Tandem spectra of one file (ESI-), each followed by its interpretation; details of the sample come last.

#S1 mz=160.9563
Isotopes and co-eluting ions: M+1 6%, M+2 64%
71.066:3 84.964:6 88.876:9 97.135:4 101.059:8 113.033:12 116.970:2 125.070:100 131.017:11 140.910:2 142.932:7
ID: Tentative composition C6H3Cl2O-. May be an in-source fragment. Some main peaks are unassigned, so the spectrum may be mixed. Retention 42.9 min. Energy setting: 35.

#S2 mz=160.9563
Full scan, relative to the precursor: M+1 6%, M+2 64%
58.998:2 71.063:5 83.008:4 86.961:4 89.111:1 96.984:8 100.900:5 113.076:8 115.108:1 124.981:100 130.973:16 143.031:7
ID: Tentative composition C6H3Cl2O-. May be an in-source fragment. (p = 0.73). Retention 42.9 min. Energy setting: 35.
Assigned peaks: 96.984: C5H2Cl- (CHClO lost)

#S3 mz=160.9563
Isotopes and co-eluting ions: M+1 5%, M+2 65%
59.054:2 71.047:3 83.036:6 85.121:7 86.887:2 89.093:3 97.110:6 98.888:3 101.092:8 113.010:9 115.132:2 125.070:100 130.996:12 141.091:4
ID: Tentative composition C6H3Cl2O-. May be an in-source fragment. Some main peaks are unassigned, so the spectrum may be mixed. Retention 42.9 min. Energy setting: 35.

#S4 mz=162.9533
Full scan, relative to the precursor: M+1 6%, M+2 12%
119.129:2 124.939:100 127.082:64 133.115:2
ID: Tentative composition C6H3Cl2O-. What was isolated is the M+2 isotope of that ion. Retention 42.7 min. Energy setting: 35.

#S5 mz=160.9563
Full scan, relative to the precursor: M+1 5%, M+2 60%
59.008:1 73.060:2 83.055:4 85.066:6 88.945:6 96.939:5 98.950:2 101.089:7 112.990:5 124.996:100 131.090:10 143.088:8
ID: Tentative composition C6H3Cl2O-. A better scan would help confirm this. Some main peaks are unassigned, so the spectrum may be mixed. Retention 42.8 min. Energy setting: 35.

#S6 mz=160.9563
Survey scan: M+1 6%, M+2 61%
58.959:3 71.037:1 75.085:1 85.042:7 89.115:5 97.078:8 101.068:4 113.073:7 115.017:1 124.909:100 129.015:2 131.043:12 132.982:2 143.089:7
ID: Tentative composition C6H3Cl2O-. A better scan would help confirm this. Some main peaks are unassigned, so the spectrum may be mixed. Retention 42.7 min. Energy setting: 35.

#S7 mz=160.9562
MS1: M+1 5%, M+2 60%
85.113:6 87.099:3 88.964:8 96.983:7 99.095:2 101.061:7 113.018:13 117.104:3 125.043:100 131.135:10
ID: Tentative composition C6H3Cl2O-. A better scan would help confirm this. Some main peaks are unassigned, so the spectrum may be mixed. Retention 42.7 min. Energy setting: 35.

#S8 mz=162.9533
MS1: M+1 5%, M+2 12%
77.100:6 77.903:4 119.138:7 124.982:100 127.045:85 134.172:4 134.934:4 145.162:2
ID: Tentative composition C6H3Cl2O-. What was isolated is the M+2 isotope of that ion. Retention 42.7 min. Energy setting: 35.

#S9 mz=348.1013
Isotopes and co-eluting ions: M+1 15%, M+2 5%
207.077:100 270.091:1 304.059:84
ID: Tentatively Ampicillin, CC1(C)SC2C(NC(=O)C(N)c3ccccc3)C(=O)N2C1C(=O)O or a related isomer (C16H19N3O4S, [M-H]-). A better scan would help confirm this. (p = 0.56). Retention 42.9 min. Energy setting: 35.
Assigned peaks: 207.077: C10H11N2O3-
Chance of each structure for C16H19N3O4S [M-H]-: Ampicillin, CC1(C)SC2C(NC(=O)C(N)c3ccccc3)C(=O)N2C1C(=O)O, p=0.56 | CC1(C)SC2CN(NC(=O)Cc3ccccc3)C(=O)N2C1C(=O)O, p=0.06 | Penicillin T, CC1(C)SC2C(NC(=O)Cc3ccc(N)cc3)C(=O)N2C1C(=O)O, p=0.06 | cephradine, CC1=C(C(=O)O)N2C(=O)C(NC(=O)C(N)C3=CCC=CC3)C2SC1, p=0.04 | none of these, p=0.28

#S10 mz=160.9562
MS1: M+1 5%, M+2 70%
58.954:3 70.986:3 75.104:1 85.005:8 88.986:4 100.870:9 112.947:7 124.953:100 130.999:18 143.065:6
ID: Composition C6H3Cl2O-; not identified further. May be an in-source fragment. Some main peaks are unassigned, so the spectrum may be mixed. Retention 43.0 min. Energy setting: 35.

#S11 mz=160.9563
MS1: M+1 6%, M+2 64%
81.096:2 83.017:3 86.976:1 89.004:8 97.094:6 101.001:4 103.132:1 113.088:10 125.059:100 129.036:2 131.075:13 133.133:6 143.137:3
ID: Tentative composition C6H3Cl2O-. A better scan would help confirm this. Some main peaks are unassigned, so the spectrum may be mixed. Retention 42.6 min. Energy setting: 35.

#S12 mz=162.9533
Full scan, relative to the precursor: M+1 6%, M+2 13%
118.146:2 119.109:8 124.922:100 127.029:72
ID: Tentative composition C6H3Cl2O-. What was isolated is the M+2 isotope of that ion. Retention 42.7 min. Energy setting: 35.

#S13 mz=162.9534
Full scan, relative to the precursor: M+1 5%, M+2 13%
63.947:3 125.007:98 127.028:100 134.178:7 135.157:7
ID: Tentative composition C6H3Cl2O-. What was isolated is the M+2 isotope of that ion. Retention 42.8 min. Energy setting: 35.

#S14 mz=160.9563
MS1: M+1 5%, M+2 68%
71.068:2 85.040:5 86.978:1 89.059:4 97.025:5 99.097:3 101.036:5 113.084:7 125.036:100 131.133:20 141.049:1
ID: Tentative composition C6H3Cl2O-. May be an in-source fragment. Some main peaks are unassigned, so the spectrum may be mixed. Retention 43.0 min. Energy setting: 35.

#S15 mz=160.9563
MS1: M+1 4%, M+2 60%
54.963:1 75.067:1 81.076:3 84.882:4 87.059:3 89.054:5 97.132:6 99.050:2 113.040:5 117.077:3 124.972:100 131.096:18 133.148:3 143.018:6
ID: Tentative composition C6H3Cl2O-. A better scan would help confirm this. Some main peaks are unassigned, so the spectrum may be mixed. Retention 42.5 min. Energy setting: 35.

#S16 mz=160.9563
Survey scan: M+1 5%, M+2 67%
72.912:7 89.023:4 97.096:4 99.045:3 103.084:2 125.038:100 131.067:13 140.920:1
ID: Tentative composition C6H3Cl2O-. A better scan would help confirm this. Some main peaks are unassigned, so the spectrum may be mixed. Retention 42.6 min. Energy setting: 35.

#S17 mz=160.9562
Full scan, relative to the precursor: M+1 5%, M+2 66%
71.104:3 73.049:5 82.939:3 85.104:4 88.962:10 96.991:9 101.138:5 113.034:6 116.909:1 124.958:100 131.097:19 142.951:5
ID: Tentative composition C6H3Cl2O-. A better scan would help confirm this. Some main peaks are unassigned, so the spectrum may be mixed. Retention 42.8 min. Energy setting: 35.

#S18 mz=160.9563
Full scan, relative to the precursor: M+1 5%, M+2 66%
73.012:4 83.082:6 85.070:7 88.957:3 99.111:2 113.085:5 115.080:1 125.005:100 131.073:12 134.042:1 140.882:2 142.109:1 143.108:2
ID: Tentative composition C6H3Cl2O-. A better scan would help confirm this. Some main peaks are unassigned, so the spectrum may be mixed. Retention 42.8 min. Energy setting: 35.

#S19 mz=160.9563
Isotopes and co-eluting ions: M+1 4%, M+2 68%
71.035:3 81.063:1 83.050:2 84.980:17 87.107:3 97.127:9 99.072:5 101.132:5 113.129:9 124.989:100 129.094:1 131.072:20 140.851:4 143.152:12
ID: Tentative composition C6H3Cl2O-. A better scan would help confirm this. Some main peaks are unassigned, so the spectrum may be mixed. Retention 42.5 min. Energy setting: 35.

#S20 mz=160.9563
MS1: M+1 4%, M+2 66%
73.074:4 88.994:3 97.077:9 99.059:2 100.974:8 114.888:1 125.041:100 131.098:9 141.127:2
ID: Composition C6H3Cl2O-; not identified further. May be an in-source fragment. Some main peaks are unassigned, so the spectrum may be mixed. Retention 43.1 min. Energy setting: 35.

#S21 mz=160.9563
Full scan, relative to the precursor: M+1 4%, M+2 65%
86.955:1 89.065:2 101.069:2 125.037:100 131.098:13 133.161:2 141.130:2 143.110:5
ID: Tentative composition C6H3Cl2O-. A better scan would help confirm this. Some main peaks are unassigned, so the spectrum may be mixed. Retention 42.6 min. Energy setting: 35.

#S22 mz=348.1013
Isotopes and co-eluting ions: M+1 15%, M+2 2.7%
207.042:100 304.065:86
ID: Tentatively Ampicillin, CC1(C)SC2C(NC(=O)C(N)c3ccccc3)C(=O)N2C1C(=O)O or a related isomer (C16H19N3O4S, [M-H]-). A better scan would help confirm this. (p = 0.56). Retention 42.9 min. Energy setting: 35.
Assigned peaks: 207.042: C9H7N2O4- | 304.065: C15H14NO4S- (CH4N2 lost)
Chance of each structure for C16H19N3O4S [M-H]-: Ampicillin, CC1(C)SC2C(NC(=O)C(N)c3ccccc3)C(=O)N2C1C(=O)O, p=0.56 | CC1(C)SC2CN(NC(=O)Cc3ccccc3)C(=O)N2C1C(=O)O, p=0.06 | Penicillin T, CC1(C)SC2C(NC(=O)Cc3ccc(N)cc3)C(=O)N2C1C(=O)O, p=0.06 | cephradine, CC1=C(C(=O)O)N2C(=O)C(NC(=O)C(N)C3=CCC=CC3)C2SC1, p=0.04 | none of these, p=0.28

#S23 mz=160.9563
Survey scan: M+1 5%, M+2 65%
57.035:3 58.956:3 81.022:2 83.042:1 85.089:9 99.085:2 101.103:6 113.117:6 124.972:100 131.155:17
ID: Tentative composition C6H3Cl2O-. A better scan would help confirm this. Some main peaks are unassigned, so the spectrum may be mixed. Retention 42.6 min. Energy setting: 35.

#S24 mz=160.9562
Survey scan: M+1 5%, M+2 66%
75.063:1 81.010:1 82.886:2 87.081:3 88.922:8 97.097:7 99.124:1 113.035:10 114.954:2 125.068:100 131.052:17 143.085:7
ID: Composition C6H3Cl2O-; not identified further. May be an in-source fragment. Some main peaks are unassigned, so the spectrum may be mixed. Retention 43.1 min. Energy setting: 35.

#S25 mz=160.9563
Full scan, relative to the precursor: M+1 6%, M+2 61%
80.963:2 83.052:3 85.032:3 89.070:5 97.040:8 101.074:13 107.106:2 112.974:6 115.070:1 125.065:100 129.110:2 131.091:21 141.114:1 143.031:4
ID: Tentative composition C6H3Cl2O-. A better scan would help confirm this. Some main peaks are unassigned, so the spectrum may be mixed. Retention 42.7 min. Energy setting: 35.

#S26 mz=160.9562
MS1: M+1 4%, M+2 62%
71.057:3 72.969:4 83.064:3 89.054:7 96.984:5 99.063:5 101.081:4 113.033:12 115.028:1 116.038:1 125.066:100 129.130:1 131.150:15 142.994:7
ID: Tentative composition C6H3Cl2O-. A better scan would help confirm this. Some main peaks are unassigned, so the spectrum may be mixed. Retention 42.5 min. Energy setting: 35.

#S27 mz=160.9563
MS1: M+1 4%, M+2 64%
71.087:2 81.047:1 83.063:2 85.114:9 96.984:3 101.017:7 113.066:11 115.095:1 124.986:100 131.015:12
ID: Tentative composition C6H3Cl2O-. May be an in-source fragment. Some main peaks are unassigned, so the spectrum may be mixed. Retention 43.0 min. Energy setting: 35.

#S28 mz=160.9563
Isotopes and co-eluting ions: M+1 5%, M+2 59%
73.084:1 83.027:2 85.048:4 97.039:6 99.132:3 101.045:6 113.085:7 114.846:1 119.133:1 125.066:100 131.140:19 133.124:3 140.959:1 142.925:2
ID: Tentative composition C6H3Cl2O-. May be an in-source fragment. Some main peaks are unassigned, so the spectrum may be mixed. Retention 42.9 min. Energy setting: 35.

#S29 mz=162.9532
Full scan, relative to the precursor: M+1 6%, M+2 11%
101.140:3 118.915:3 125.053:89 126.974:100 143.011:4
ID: Tentative composition C6H3Cl2O-. What was isolated is the M+2 isotope of that ion. Retention 42.8 min. Energy setting: 35.

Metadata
Listed for the study as a whole: Jatropha curcas, blank sample
Acquired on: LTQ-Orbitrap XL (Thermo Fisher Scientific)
Sample: dev stage: stage 2; organism: Jatropha curcas; tissue: fruit; isolate: KDRI2022_SE15_JC0002
Dataset: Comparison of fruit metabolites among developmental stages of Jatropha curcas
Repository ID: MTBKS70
